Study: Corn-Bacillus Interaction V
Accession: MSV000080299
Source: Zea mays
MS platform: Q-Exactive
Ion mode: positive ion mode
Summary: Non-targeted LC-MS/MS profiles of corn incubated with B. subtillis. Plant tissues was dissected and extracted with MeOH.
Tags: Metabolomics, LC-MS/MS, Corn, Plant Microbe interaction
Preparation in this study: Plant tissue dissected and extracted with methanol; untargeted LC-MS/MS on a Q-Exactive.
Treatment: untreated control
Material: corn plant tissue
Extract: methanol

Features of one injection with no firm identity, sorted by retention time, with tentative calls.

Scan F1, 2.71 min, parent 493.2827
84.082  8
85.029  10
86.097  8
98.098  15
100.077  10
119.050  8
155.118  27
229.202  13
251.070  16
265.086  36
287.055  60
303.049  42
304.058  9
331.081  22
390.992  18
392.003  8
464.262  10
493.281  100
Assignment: The ion is C28H37N4O4+. This scan alone may not settle the call.

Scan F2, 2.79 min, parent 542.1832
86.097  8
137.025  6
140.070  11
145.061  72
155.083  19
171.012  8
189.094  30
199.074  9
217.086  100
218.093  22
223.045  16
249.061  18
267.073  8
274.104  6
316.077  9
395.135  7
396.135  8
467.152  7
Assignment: Small ions: 145.061 C5H9N2O3+, 86.097 C5H12N+.

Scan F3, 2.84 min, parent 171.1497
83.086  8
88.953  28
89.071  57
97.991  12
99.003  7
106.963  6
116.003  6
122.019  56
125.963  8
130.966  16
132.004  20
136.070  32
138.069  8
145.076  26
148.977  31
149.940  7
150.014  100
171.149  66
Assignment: Best ion formula, uncertain: C9H19N2O+. This spectrum alone may not be enough to confirm it. Much of the strong signal is not assigned to this ion.

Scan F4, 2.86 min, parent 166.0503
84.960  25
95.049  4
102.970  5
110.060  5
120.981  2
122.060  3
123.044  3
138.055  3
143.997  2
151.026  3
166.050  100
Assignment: Reads as calcium adduct ion (CaC2H12N3O3+).

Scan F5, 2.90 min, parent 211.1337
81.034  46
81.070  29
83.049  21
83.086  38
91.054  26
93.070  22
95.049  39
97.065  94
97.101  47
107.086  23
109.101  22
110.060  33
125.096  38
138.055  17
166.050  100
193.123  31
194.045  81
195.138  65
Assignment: C12H19O3+; most likely C12H18O3 as [M+H]+. No structure assigned.
Chance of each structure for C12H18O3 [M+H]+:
  2-furan-octanoic acid, O=C(O)CCCCCCCc1ccco1: 0.52
  other: 0.48
Assigned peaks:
  81.034 = C5H5O+
  81.070 = C6H9+
  83.049 = C5H7O+
  83.086 = C6H11+
  91.054 = C7H7+
  93.070 = C7H9+
  95.049 = C6H7O+
  97.065 = C6H9O+
  97.101 = C7H13+
  107.086 = C8H11+
  109.101 = C8H13+
  125.096 = C8H13O+ (C4H6O2 lost)
  193.123 = C12H17O2+ (H2O lost)

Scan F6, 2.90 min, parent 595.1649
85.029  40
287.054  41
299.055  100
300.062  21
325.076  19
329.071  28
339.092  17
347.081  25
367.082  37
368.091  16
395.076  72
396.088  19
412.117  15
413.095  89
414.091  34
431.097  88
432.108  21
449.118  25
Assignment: The ion is C27H31O15+. This scan alone may not settle the call.
Assigned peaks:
  85.029 = C4H5O2+
  287.054 = C15H11O6+
  299.055 = C16H11O6+
  300.062 = C16H12O6+•
  325.076 = C11H17O11+
  329.071 = C10H17O12+
  339.092 = C12H19O11+
  347.081 = C10H19O13+
  367.082 = C20H15O7+
  368.091 = C20H16O7+•
  396.088 = C14H20O13+•
  412.117 = C22H20O8+•
  413.095 = C14H21O14+
  431.097 = C21H19O10+

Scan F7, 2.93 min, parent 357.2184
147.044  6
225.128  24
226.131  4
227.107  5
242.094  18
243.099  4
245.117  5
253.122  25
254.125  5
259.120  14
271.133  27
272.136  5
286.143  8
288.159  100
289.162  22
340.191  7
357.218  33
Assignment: Formula candidates: C21H29N2O3+, score 0.59. The first would be C21H28N2O3 as [M+H]+. Assuming C21H29N2O3+: main product ions: 340.191 C21H26NO3+, 288.159 C17H22NO3+, 286.143 C17H20NO3+, 271.133 C17H19O3+, 253.122 C17H17O2+, 245.117 C15H17O3+, 227.107 C15H15O2+, 225.128 C16H17O+, 147.044 C9H7O2+.

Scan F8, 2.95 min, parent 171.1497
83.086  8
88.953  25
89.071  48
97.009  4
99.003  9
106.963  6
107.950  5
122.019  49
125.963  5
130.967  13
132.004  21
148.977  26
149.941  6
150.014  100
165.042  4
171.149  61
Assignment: Best ion formula, uncertain: C9H19N2O+. This spectrum alone may not be enough to confirm it. Much of the strong signal is not assigned to this ion.

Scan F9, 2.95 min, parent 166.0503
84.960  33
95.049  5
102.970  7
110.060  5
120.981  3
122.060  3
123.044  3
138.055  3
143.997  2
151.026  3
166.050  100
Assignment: Reads as calcium adduct ion (CaC2H12N3O3+).

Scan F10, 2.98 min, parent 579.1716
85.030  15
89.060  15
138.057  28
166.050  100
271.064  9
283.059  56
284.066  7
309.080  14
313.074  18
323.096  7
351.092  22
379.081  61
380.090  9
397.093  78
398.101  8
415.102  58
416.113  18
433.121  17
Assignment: The ion is C27H31O14+. This scan alone may not settle the call.

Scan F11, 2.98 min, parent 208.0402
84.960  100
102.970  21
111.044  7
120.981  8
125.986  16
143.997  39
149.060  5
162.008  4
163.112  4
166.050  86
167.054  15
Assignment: Reads as calcium adduct ion (CaC7H10N3O2+). This scan alone may not settle the call.

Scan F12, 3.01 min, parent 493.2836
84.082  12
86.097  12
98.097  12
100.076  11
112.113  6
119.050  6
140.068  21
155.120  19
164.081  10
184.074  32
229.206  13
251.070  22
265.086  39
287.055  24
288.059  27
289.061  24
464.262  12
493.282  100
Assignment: Small ions: 100.076 C5H10NO+, 98.097 C6H12N+, 86.097 C5H12N+, 84.082 C5H10N+. Commonly read as 84.082 (lysine or pipecolate immonium), though other structures fit.

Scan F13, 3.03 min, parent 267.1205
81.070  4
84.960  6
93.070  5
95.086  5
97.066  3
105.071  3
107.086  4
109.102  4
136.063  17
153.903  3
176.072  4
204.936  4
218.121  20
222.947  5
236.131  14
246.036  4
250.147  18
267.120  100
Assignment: Best ion formula, uncertain: C12H20NaO5+. This scan alone may not settle the call.

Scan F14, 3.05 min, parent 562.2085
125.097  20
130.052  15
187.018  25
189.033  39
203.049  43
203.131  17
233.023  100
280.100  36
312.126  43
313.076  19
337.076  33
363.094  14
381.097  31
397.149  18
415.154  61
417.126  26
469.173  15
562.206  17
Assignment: No confident match or formula.

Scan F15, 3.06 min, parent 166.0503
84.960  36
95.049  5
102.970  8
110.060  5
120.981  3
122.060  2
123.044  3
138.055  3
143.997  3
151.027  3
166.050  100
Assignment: Reads as calcium adduct ion (CaC2H12N3O3+).
